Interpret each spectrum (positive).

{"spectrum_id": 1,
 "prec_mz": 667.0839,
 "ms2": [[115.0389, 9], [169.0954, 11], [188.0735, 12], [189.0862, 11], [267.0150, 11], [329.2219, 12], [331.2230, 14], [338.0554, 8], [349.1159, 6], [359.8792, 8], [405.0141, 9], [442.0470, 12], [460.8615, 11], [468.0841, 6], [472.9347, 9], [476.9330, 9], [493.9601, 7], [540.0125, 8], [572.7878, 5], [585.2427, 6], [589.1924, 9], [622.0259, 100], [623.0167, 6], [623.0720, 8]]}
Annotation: Mass differences fit C2H7N to 622.0259. Fragments with one fitting formula: 115.0389 C5H7O3+. It comes off at 1.2 min.

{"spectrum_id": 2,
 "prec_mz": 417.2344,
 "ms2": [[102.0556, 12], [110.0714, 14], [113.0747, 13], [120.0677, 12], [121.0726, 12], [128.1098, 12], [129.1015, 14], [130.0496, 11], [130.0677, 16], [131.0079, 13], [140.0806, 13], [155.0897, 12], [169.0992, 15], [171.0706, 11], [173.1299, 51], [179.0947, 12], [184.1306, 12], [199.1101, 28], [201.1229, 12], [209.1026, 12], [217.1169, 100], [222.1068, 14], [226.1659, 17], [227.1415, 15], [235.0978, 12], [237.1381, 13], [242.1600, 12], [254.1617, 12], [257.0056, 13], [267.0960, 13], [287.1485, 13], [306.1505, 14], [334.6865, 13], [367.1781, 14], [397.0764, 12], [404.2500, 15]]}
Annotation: Fragments with one fitting formula: 130.0496 C5H8NO3+, 102.0556 C4H8NO2+. It comes off at 2.6 min.

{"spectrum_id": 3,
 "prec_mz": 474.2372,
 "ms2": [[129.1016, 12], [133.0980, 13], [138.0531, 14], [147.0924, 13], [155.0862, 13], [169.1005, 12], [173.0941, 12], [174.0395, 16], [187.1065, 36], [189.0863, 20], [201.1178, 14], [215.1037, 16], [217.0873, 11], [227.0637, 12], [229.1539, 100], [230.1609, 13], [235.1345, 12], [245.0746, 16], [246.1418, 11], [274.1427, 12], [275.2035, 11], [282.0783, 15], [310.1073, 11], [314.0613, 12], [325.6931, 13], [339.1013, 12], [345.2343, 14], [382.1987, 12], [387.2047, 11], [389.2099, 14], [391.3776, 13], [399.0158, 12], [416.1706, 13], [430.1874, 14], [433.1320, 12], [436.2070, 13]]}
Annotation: Fragments with one fitting formula: 169.1005 C13H13+, 155.0862 C12H11+. It comes off at 2.7 min.

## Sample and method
Organism listed for the study: Pseudomonas aeruginosa group
Acquired on: maXis
Setting: pH 85
Material: sputum culture in artificial CF medium
Health: cystic fibrosis
Dataset: WinCF pH Experiments
Accession: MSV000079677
